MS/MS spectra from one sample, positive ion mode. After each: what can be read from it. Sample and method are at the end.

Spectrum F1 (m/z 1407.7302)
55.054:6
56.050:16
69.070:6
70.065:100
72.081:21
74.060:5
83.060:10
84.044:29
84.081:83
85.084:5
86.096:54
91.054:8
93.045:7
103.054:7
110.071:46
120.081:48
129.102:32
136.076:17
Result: Small ions: 129.102 C6H13N2O+, 120.081 C8H10N+, 110.071 C5H8N3+, 86.096 C5H12N+, 84.081 C5H10N+, 84.044 C4H6NO+, 72.081 C4H10N+, 70.065 C4H8N+. Possible markers: 120.081 (phenylalanine immonium), 110.071 (histidine immonium), 86.096 (leucine or isoleucine immonium). Retention time: 4.9 min.

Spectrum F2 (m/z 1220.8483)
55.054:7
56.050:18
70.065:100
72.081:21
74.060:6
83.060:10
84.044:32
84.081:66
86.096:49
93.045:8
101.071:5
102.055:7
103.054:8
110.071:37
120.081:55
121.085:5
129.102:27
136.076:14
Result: Small ions: 129.102 C6H13N2O+, 120.081 C8H10N+, 110.071 C5H8N3+, 86.096 C5H12N+, 84.081 C5H10N+, 84.044 C4H6NO+, 72.081 C4H10N+, 70.065 C4H8N+. Possible markers: 120.081 (phenylalanine immonium), 110.071 (histidine immonium), 86.096 (leucine or isoleucine immonium). Retention time: 4.9 min.

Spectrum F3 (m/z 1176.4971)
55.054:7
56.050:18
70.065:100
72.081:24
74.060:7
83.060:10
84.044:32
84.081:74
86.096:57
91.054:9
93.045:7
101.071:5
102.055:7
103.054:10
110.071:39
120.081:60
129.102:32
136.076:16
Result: Small ions: 129.102 C6H13N2O+, 120.081 C8H10N+, 110.071 C5H8N3+, 86.096 C5H12N+, 84.081 C5H10N+, 84.044 C4H6NO+, 72.081 C4H10N+, 70.065 C4H8N+. Possible markers: 120.081 (phenylalanine immonium), 110.071 (histidine immonium), 86.096 (leucine or isoleucine immonium). Retention time: 4.8 min.

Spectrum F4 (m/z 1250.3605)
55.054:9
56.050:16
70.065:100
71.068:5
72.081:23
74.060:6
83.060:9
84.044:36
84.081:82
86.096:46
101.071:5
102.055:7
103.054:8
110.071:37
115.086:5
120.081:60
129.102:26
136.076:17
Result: Small ions: 129.102 C6H13N2O+, 120.081 C8H10N+, 110.071 C5H8N3+, 86.096 C5H12N+, 84.081 C5H10N+, 84.044 C4H6NO+, 72.081 C4H10N+, 70.065 C4H8N+. Possible markers: 120.081 (phenylalanine immonium), 110.071 (histidine immonium), 86.096 (leucine or isoleucine immonium). Retention time: 5.0 min.

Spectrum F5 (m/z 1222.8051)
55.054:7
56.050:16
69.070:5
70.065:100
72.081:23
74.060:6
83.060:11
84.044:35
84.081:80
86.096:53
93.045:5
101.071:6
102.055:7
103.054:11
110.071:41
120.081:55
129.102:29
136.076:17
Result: Small ions: 129.102 C6H13N2O+, 120.081 C8H10N+, 110.071 C5H8N3+, 86.096 C5H12N+, 84.081 C5H10N+, 84.044 C4H6NO+, 72.081 C4H10N+, 70.065 C4H8N+. Possible markers: 120.081 (phenylalanine immonium), 110.071 (histidine immonium), 86.096 (leucine or isoleucine immonium). Retention time: 4.8 min.

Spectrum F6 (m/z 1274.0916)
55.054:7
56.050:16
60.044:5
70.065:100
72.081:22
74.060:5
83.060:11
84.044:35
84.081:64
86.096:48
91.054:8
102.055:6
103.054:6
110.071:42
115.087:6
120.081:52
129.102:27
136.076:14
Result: Small ions: 129.102 C6H13N2O+, 120.081 C8H10N+, 110.071 C5H8N3+, 86.096 C5H12N+, 84.081 C5H10N+, 84.044 C4H6NO+, 72.081 C4H10N+, 70.065 C4H8N+. Possible markers: 120.081 (phenylalanine immonium), 110.071 (histidine immonium), 86.096 (leucine or isoleucine immonium). Retention time: 5.0 min.

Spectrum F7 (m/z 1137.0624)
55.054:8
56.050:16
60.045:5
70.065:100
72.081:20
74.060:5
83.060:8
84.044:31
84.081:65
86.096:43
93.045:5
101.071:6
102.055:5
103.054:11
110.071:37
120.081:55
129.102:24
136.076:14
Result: Small ions: 129.102 C6H13N2O+, 120.081 C8H10N+, 110.071 C5H8N3+, 86.096 C5H12N+, 84.081 C5H10N+, 84.044 C4H6NO+, 72.081 C4H10N+, 70.065 C4H8N+. Possible markers: 120.081 (phenylalanine immonium), 110.071 (histidine immonium), 86.096 (leucine or isoleucine immonium). Retention time: 4.8 min.

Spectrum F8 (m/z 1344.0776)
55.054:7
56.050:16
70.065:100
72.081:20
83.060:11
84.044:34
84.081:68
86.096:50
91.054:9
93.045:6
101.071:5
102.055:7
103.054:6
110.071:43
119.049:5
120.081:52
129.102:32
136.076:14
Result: Small ions: 129.102 C6H13N2O+, 120.081 C8H10N+, 110.071 C5H8N3+, 86.096 C5H12N+, 84.081 C5H10N+, 84.044 C4H6NO+, 72.081 C4H10N+, 70.065 C4H8N+. Possible markers: 120.081 (phenylalanine immonium), 110.071 (histidine immonium), 86.096 (leucine or isoleucine immonium). Retention time: 4.9 min.

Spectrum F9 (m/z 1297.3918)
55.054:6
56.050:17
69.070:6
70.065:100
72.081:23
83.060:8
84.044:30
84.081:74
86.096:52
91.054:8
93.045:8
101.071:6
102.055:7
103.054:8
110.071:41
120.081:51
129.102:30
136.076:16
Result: Small ions: 129.102 C6H13N2O+, 120.081 C8H10N+, 110.071 C5H8N3+, 86.096 C5H12N+, 84.081 C5H10N+, 84.044 C4H6NO+, 72.081 C4H10N+, 70.065 C4H8N+. Possible markers: 120.081 (phenylalanine immonium), 110.071 (histidine immonium), 86.096 (leucine or isoleucine immonium). Retention time: 4.8 min.

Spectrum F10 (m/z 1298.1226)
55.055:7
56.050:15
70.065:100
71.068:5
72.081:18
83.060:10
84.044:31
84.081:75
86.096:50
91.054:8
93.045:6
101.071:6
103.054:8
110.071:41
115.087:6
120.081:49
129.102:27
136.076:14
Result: Small ions: 129.102 C6H13N2O+, 120.081 C8H10N+, 110.071 C5H8N3+, 86.096 C5H12N+, 84.081 C5H10N+, 84.044 C4H6NO+, 72.081 C4H10N+, 70.065 C4H8N+. Possible markers: 120.081 (phenylalanine immonium), 110.071 (histidine immonium), 86.096 (leucine or isoleucine immonium). Retention time: 4.9 min.

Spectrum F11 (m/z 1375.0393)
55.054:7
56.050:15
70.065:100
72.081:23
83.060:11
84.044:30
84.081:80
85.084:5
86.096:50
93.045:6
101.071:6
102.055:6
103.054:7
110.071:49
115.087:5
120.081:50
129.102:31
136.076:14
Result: Small ions: 129.102 C6H13N2O+, 120.081 C8H10N+, 110.071 C5H8N3+, 86.096 C5H12N+, 84.081 C5H10N+, 84.044 C4H6NO+, 72.081 C4H10N+, 70.065 C4H8N+. Possible markers: 120.081 (phenylalanine immonium), 110.071 (histidine immonium), 86.096 (leucine or isoleucine immonium). Retention time: 5.0 min.

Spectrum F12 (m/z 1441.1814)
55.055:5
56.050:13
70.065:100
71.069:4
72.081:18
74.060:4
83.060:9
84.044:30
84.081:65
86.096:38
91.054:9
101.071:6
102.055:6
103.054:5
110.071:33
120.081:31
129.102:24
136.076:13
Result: Small ions: 129.102 C6H13N2O+, 120.081 C8H10N+, 110.071 C5H8N3+, 86.096 C5H12N+, 84.081 C5H10N+, 84.044 C4H6NO+, 72.081 C4H10N+, 70.065 C4H8N+. Possible markers: 120.081 (phenylalanine immonium), 110.071 (histidine immonium), 86.096 (leucine or isoleucine immonium). Retention time: 5.0 min.

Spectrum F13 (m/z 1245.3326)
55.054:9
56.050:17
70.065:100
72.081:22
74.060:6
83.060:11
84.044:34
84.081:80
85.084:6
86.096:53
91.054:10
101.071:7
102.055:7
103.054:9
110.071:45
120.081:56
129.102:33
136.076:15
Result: Small ions: 129.102 C6H13N2O+, 120.081 C8H10N+, 110.071 C5H8N3+, 86.096 C5H12N+, 84.081 C5H10N+, 84.044 C4H6NO+, 72.081 C4H10N+, 70.065 C4H8N+. Possible markers: 120.081 (phenylalanine immonium), 110.071 (histidine immonium), 86.096 (leucine or isoleucine immonium). Retention time: 4.9 min.

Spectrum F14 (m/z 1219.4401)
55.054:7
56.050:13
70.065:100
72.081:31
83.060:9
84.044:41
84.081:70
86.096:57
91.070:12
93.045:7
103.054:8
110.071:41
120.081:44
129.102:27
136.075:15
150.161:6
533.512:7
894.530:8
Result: Small ions: 129.102 C6H13N2O+, 120.081 C8H10N+, 110.071 C5H8N3+, 86.096 C5H12N+, 84.081 C5H10N+, 84.044 C4H6NO+, 72.081 C4H10N+, 70.065 C4H8N+. Possible markers: 120.081 (phenylalanine immonium), 110.071 (histidine immonium), 86.096 (leucine or isoleucine immonium). Retention time: 4.8 min.

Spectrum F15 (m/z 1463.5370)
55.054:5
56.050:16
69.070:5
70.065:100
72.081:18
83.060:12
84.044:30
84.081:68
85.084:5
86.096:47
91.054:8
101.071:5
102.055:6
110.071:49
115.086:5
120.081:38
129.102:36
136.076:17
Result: Small ions: 129.102 C6H13N2O+, 120.081 C8H10N+, 110.071 C5H8N3+, 86.096 C5H12N+, 84.081 C5H10N+, 84.044 C4H6NO+, 72.081 C4H10N+, 70.065 C4H8N+. Possible markers: 120.081 (phenylalanine immonium), 110.071 (histidine immonium), 86.096 (leucine or isoleucine immonium). Retention time: 5.0 min.

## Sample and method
Organism or sample type: Mus musculus
Mass spectrometer: Q Exactive
Material: blood serum
Genotype: wild type
Extract: 70% methanol
Project: BAAT knockout mouse metabolome
